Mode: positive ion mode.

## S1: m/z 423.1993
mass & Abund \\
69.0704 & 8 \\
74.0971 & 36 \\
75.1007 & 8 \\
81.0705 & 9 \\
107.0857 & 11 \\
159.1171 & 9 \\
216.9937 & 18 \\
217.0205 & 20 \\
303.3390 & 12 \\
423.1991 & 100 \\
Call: Ion formula C20H32NaO8+; adduct and structure open. This ion alone may not settle the call. Retention time: 562 s.

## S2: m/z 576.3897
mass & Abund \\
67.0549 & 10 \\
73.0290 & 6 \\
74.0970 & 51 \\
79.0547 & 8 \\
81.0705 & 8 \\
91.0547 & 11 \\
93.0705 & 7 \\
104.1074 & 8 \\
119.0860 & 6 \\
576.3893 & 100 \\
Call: Ranked ion formulas (unconfirmed): C33H54NO7+ (score 0.80, explains 78%). Under C33H54NO7+: fragments: 119.0860 C9H11+, 104.1074 C5H14NO+, 93.0705 C7H9+, 91.0547 C7H7+, 81.0705 C6H9+, 79.0547 C6H7+, 74.0970 C4H12N+, 73.0290 C3H5O2+, 67.0549 C5H7+. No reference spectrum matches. Retention time: 562 s.

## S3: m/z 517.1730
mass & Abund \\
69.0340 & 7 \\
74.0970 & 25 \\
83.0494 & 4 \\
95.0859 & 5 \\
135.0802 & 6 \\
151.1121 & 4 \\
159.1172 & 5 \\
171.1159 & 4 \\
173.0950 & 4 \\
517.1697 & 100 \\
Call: Low-mass fragments fit 159.1172 C12H15+, 151.1121 C10H15O+, 95.0859 C7H11+, 83.0494 C5H7O+, 74.0970 C4H12N+, 69.0340 C4H5O+. No confident formula. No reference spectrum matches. Retention time: 566 s.

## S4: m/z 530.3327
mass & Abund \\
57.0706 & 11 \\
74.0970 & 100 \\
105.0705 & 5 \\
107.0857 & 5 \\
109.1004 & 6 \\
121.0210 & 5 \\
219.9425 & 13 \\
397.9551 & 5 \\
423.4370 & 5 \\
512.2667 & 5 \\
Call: Best ion formula, uncertain: C27H48NO9+. This scan alone may not settle the call. Retention time: 567 s.
Annotated peaks: 107.0857: C8H11+; 105.0705: C8H9+; 74.0970: C4H12N+; 57.0706: C4H9+

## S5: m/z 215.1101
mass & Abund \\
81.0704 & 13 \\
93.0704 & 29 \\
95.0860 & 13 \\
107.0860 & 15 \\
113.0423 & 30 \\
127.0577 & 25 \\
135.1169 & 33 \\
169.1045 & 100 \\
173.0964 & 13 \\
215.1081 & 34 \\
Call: Ion C11H19O2S+, likely [M+H]+ of C11H18O2S; structure open. Retention time: 571 s.
Annotated peaks: 215.1081: C11H19O2S+ precursor; 169.1045: C10H17S+ (CH2O2 lost); 135.1169: C10H15+ (CH4O2S lost); 127.0577: C7H11S+ (C4H8O2 lost); 113.0423: C6H9S+; 107.0860: C8H11+; 95.0860: C7H11+; 93.0704: C7H9+; 81.0704: C6H9+

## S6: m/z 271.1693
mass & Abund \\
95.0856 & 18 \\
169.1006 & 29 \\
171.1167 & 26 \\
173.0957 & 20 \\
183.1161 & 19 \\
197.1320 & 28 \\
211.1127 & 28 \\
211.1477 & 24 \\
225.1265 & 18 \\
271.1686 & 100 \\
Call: Ion formula C18H23O2+; adduct and structure open. This scan alone may not settle the call. Retention time: 576 s.
Annotated peaks: 271.1686: C18H23O2+ precursor; 211.1127: C15H15O+ (C3H8O lost); 173.0957: C12H13O+ (C6H10O lost); 171.1167: C13H15+; 95.0856: C7H11+

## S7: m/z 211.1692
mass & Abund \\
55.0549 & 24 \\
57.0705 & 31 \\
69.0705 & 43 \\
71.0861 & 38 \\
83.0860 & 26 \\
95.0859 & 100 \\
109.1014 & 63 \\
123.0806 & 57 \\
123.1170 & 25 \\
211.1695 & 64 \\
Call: Ion C13H23O2+, likely [M+H]+ of C13H22O2; structure open. Retention time: 583 s.
Annotated peaks: 211.1695: C13H23O2+ precursor; 123.1170: C9H15+ (C4H8O2 lost); 123.0806: C8H11O+ (C5H12O lost); 109.1014: C8H13+; 95.0859: C7H11+; 83.0860: C6H11+; 71.0861: C5H11+; 69.0705: C5H9+; 57.0705: C4H9+; 55.0549: C4H7+

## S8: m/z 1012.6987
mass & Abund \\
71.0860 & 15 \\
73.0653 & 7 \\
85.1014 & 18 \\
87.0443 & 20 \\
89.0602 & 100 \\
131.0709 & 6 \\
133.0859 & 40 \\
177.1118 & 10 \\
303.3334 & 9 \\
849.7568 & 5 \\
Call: Ion C48H102NO20+, likely [M+NH4]+ of C48H98O20; structure open. Retention time: 584 s.
Annotated peaks: 177.1118: C8H17O4+; 133.0859: C6H13O3+; 131.0709: C6H11O3+; 89.0602: C4H9O2+; 87.0443: C4H7O2+; 85.1014: C6H13+; 73.0653: C4H9O+; 71.0860: C5H11+
Structure candidates for C48H98O20 [M+NH4]+, most likely first: CCCCCCCCCCOCCOCCOCCOCCOCCOCCOCCOCCOCCOCCOCCOCCOCCOCCOCCOCCOCCOCCOCCO (0.46); none of these (0.54)

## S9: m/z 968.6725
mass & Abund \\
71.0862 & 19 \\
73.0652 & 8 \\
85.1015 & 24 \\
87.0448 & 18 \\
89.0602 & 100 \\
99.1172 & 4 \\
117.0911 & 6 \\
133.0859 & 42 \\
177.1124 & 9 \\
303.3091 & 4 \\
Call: Ion C46H98NO19+, likely [M+NH4]+ of C46H94O19; structure open. Retention time: 585 s.
Annotated peaks: 177.1124: C8H17O4+; 133.0859: C6H13O3+; 117.0911: C6H13O2+; 89.0602: C4H9O2+; 87.0448: C4H7O2+; 85.1015: C6H13+; 73.0652: C4H9O+; 71.0862: C5H11+
Structure candidates for C46H94O19 [M+NH4]+, most likely first: CCCCCCCCCCOCCOCCOCCOCCOCCOCCOCCOCCOCCOCCOCCOCCOCCOCCOCCOCCOCCOCCO (0.30); none of these (0.70)

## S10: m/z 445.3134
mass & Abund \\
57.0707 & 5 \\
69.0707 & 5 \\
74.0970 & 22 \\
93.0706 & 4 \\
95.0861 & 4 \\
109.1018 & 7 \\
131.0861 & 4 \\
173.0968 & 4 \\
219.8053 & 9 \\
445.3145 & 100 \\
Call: Ion formula C22H46NaO7+; adduct and structure open. This ion alone may not settle the call. Retention time: 597 s.

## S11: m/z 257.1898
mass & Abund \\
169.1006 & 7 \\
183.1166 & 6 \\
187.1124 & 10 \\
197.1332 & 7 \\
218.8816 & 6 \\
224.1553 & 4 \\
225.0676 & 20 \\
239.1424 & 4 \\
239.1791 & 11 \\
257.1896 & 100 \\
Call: Ion formula C18H25O+; adduct and structure open. This scan alone may not settle the call. Retention time: 599 s.
Annotated peaks: 257.1896: C18H25O+ precursor; 239.1791: C18H23+ (H2O lost); 197.1332: C15H17+ (C3H8O lost); 187.1124: C13H15O+ (C5H10 lost); 183.1166: C14H15+ (C4H10O lost)

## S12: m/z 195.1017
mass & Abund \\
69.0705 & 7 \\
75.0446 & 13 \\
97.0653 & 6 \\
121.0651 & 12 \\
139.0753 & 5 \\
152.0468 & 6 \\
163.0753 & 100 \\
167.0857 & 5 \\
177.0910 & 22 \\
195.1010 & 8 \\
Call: Ion C11H15O3+, likely [M+H]+ of C11H14O3; structure open. Retention time: 606 s.
Annotated peaks: 195.1010: C11H15O3+ precursor; 177.0910: C11H13O2+ (H2O lost); 163.0753: C10H11O2+ (CH4O lost); 139.0753: C8H11O2+ (C3H4O lost); 121.0651: C8H9O+ (C3H6O2 lost); 97.0653: C6H9O+ (C5H6O2 lost); 75.0446: C3H7O2+; 69.0705: C5H9+

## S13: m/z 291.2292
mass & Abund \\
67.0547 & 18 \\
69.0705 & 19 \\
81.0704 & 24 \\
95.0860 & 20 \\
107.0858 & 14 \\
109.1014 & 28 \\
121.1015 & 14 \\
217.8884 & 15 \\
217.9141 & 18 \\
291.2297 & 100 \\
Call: Ion C17H32NaO2+, likely [M+Na]+ of C17H32O2; structure open. This ion alone may not settle the call. Retention time: 611 s.
Annotated peaks: 291.2297: C17H32NaO2+ precursor; 121.1015: C9H13+; 109.1014: C8H13+; 107.0858: C8H11+; 95.0860: C7H11+; 81.0704: C6H9+; 69.0705: C5H9+; 67.0547: C5H7+

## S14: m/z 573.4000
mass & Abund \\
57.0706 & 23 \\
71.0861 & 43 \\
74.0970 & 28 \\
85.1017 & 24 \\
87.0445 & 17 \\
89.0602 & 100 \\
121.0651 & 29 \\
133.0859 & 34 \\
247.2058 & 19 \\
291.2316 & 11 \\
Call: [M+H]+ of C31H56O9; a weak lead is CCCCCCCCCc1ccc(OCCOCCOCCOCCOCCOCCOCCOCCO)cc1 or something close to it. Likely class: Phenol ethers. Retention time: 617 s.
Annotated peaks: 247.2058: C17H27O+; 121.0651: C8H9O+; 87.0445: C4H7O2+; 85.1017: C6H13+; 71.0861: C5H11+; 57.0706: C4H9+
Structure candidates for C31H56O9 [M+H]+, most likely first: CCCCCCCCCc1ccc(OCCOCCOCCOCCOCCOCCOCCOCCO)cc1 (0.36); CCCCCCC(C)(C)c1ccc(OCCOCCOCCOCCOCCOCCOCCOCCO)cc1 (0.04); CCCCC(CCCC)c1ccc(OCCOCCOCCOCCOCCOCCOCCOCCO)cc1 (0.03); none of these (0.57)

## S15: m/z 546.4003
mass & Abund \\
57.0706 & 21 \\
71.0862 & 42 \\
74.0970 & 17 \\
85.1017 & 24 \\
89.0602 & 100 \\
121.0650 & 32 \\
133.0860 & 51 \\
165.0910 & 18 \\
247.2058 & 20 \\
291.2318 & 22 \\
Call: [M+NH4]+ of C29H52O8; best candidate, uncertain: CCCCCCCCCc1ccc(OCCOCCOCCOCCOCCOCCOCCO)cc1. Likely class: Phenol ethers. Retention time: 619 s.
Annotated peaks: 291.2318: C19H31O2+; 247.2058: C17H27O+; 165.0910: C10H13O2+; 121.0650: C8H9O+; 85.1017: C6H13+; 71.0862: C5H11+; 57.0706: C4H9+
Structure candidates for C29H52O8 [M+NH4]+, most likely first: CCCCCCCCCc1ccc(OCCOCCOCCOCCOCCOCCOCCO)cc1 (0.54); CCCCCCC(C)(C)c1ccc(OCCOCCOCCOCCOCCOCCOCCO)cc1 (0.09); CCC(C)CCC(CC)c1ccc(OCCOCCOCCOCCOCCOCCOCCO)cc1 (0.04); none of these (0.33)

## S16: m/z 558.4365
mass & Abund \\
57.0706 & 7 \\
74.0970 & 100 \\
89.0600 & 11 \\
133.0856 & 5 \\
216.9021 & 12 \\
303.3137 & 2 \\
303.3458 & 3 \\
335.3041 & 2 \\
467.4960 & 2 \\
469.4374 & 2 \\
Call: Low-mass fragments fit 89.0600 C4H9O2+, 74.0970 C4H12N+. Ranked ion formulas (unconfirmed): C31H60NO7+ (score 0.36, explains 40%). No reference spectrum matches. Retention time: 620 s.

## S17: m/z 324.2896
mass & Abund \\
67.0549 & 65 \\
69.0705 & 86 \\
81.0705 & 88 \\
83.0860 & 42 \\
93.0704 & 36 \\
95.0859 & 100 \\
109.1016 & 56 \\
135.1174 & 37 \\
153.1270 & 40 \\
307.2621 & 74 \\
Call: Ion C20H38NO2+, likely [M+NH4]+ of C20H34O2; structure open. Retention time: 621 s.
Annotated peaks: 153.1270: C10H17O+; 135.1174: C10H15+; 109.1016: C8H13+; 95.0859: C7H11+; 93.0704: C7H9+; 83.0860: C6H11+; 81.0705: C6H9+; 69.0705: C5H9+; 67.0549: C5H7+

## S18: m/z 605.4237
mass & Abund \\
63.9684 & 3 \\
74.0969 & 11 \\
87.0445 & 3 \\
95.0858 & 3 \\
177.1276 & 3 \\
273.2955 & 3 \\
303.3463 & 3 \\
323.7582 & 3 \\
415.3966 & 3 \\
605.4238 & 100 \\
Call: Ion formula C30H62NaO10+; adduct and structure open. This ion alone may not settle the call. Retention time: 622 s.

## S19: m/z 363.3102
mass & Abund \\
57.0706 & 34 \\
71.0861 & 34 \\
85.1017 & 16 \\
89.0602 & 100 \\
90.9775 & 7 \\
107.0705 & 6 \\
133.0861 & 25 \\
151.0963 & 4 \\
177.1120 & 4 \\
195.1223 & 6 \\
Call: [M+H]+ of C20H42O5; probably 3,6,9,12-Tetraoxatetracosan-1-ol, CCCCCCCCCCCCOCCOCCOCCOCCO or a near isomer. Likely class: Organooxygen compounds. Retention time: 633 s.
Annotated peaks: 195.1223: C8H19O5+; 151.0963: C6H15O4+; 107.0705: C4H11O3+; 85.1017: C6H13+; 71.0861: C5H11+; 57.0706: C4H9+
Structure candidates for C20H42O5 [M+H]+, most likely first: 3,6,9,12-Tetraoxatetracosan-1-ol, CCCCCCCCCCCCOCCOCCOCCOCCO (0.88); none of these (0.12)

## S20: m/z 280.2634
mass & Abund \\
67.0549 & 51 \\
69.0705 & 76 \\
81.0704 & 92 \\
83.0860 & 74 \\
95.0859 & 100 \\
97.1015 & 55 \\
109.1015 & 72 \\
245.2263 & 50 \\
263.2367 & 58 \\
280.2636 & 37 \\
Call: Tentatively the lipid FA 18:2 amide (C18H33NO, [M+H]+). Retention time: 633 s.
Annotated peaks: 280.2636: C18H34NO+ precursor; 245.2263: C18H29+ (H2O + NH3 lost); 109.1015: C8H13+; 97.1015: C7H13+; 95.0859: C7H11+; 83.0860: C6H11+; 81.0704: C6H9+; 69.0705: C5H9+; 67.0549: C5H7+

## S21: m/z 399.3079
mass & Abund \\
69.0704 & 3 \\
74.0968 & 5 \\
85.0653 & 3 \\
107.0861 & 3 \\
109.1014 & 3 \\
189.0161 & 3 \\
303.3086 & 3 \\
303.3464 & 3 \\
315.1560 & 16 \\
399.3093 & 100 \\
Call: Best ion formula, uncertain: C21H44NaO5+. This ion alone may not settle the call. Retention time: 633 s.

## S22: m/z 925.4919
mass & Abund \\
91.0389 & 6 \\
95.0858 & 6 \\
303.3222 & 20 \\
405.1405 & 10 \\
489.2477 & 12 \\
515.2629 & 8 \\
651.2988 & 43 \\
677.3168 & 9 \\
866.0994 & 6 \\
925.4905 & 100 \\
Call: Low-mass fragments fit 95.0858 C7H11+, 91.0389 C3H7O3+. No confident formula. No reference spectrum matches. Retention time: 643 s.

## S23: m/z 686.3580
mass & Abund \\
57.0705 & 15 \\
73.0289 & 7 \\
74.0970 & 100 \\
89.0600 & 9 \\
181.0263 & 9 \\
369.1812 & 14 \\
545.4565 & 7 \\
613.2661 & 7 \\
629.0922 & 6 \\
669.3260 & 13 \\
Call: Best ion formula, uncertain: C34H58NO9P2+. This scan alone may not settle the call. Retention time: 647 s.
Annotated peaks: 181.0263: C5H10O5P+; 73.0289: C3H5O2+; 57.0705: C4H9+

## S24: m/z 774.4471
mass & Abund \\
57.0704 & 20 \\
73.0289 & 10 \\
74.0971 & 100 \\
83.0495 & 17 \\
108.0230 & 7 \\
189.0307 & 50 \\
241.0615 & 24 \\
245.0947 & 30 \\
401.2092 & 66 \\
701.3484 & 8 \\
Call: Low-mass fragments fit 83.0495 C5H7O+, 74.0971 C4H12N+, 73.0289 C3H5O2+, 57.0704 C4H9+. No confident formula. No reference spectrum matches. Retention time: 648 s.

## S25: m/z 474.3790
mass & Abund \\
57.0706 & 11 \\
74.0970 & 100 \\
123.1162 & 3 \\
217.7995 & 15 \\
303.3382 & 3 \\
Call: Low-mass fragments fit 74.0970 C4H12N+. Ranked ion formulas (unconfirmed): C26H52NO6+ (score 0.48, explains 48%). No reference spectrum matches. Retention time: 648 s.

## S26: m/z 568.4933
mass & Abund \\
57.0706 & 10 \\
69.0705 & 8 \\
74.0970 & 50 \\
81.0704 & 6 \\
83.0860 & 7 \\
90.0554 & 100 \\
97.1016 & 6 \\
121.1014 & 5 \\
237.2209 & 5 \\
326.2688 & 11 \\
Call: [M+H]+ of C34H65NO5; a weak lead is CC(C)CCCCCCCCCCCC(=O)OC(CCCCCCCCCCCC(C)C)CC(=O)NCC(=O)O or something close to it. Likely class: Carboxylic acids and derivatives. Retention time: 666 s.
Annotated peaks: 121.1014: C9H13+; 97.1016: C7H13+; 90.0554: C3H8NO2+; 83.0860: C6H11+; 81.0704: C6H9+; 74.0970: C4H12N+; 69.0705: C5H9+; 57.0706: C4H9+

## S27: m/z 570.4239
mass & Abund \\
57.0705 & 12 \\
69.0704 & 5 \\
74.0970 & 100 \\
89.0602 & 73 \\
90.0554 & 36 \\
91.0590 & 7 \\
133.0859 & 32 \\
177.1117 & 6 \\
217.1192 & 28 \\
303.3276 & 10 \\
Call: Low-mass fragments fit 133.0859 C6H13O3+, 90.0554 C3H8NO2+, 89.0602 C4H9O2+, 74.0970 C4H12N+, 69.0704 C5H9+, 57.0705 C4H9+. Often a marker: 133.0859 (polyethylene glycol unit), 89.0602 (polyethylene glycol unit); isomers are possible. No confident formula. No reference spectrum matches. Retention time: 668 s.

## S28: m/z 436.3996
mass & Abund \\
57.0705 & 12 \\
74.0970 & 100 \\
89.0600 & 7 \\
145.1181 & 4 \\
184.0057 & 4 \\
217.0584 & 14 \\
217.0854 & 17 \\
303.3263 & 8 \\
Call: Ion formula C24H54NO5+; adduct and structure open. Likely class: Organooxygen compounds. This scan alone may not settle the call. Retention time: 685 s.
Annotated peaks: 57.0705: C4H9+

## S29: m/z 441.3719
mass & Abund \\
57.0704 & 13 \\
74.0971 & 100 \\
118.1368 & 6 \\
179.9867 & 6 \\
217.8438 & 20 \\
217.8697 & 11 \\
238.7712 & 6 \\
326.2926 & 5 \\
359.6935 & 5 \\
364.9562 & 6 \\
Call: Low-mass fragments fit 74.0971 C4H12N+, 57.0704 C4H9+. No confident formula. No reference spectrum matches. Retention time: 689 s.

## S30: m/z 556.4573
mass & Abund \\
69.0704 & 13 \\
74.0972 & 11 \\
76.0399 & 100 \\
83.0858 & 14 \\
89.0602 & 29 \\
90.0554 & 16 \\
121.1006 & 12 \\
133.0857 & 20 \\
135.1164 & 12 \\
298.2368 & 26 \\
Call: Ion C32H62NO6+, likely [M+H]+ of C32H61NO6; structure open. Retention time: 713 s.
Annotated peaks: 135.1164: C10H15+; 121.1006: C9H13+; 90.0554: C3H8NO2+; 83.0858: C6H11+; 76.0399: C2H6NO2+; 74.0972: C4H12N+; 69.0704: C5H9+

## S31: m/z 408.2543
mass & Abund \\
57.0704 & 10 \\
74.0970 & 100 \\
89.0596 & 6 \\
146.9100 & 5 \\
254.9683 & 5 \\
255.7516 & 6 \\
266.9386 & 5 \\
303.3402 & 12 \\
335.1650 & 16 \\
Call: Low-mass fragments fit 89.0596 C4H9O2+, 74.0970 C4H12N+, 57.0704 C4H9+. Ranked ion formulas (unconfirmed): C26H34NO3+ (score 0.29, explains 61%). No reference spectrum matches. Retention time: 714 s.

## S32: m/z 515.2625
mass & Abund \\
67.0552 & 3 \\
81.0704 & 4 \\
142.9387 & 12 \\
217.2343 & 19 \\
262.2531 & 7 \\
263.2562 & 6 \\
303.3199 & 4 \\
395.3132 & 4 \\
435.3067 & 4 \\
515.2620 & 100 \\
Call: Precursor loses SO3 to 435.3067. Low-mass fragments fit 81.0704 C6H9+. No confident formula. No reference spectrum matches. Retention time: 753 s.

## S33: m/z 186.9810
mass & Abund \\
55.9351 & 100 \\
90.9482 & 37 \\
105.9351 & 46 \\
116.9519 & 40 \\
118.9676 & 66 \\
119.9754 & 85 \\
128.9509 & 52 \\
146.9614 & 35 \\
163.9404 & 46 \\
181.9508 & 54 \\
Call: Likely inorganic or metal-containing ion. Retention time: 839 s.

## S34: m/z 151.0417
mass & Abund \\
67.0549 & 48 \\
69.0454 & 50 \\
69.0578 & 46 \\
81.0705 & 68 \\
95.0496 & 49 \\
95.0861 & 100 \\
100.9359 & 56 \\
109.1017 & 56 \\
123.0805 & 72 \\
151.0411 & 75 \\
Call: No confident formula. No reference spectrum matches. Retention time: 958 s.

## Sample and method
Source given for the study: environmental samples
Mass spectrometer: Q Exactive HF
Preparation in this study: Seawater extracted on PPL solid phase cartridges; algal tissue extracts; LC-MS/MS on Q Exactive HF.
Material: seawater dissolved organic matter
Extract: PPL solid phase extraction
Water position: Mid_water
Setting: kelp forest site 2
Data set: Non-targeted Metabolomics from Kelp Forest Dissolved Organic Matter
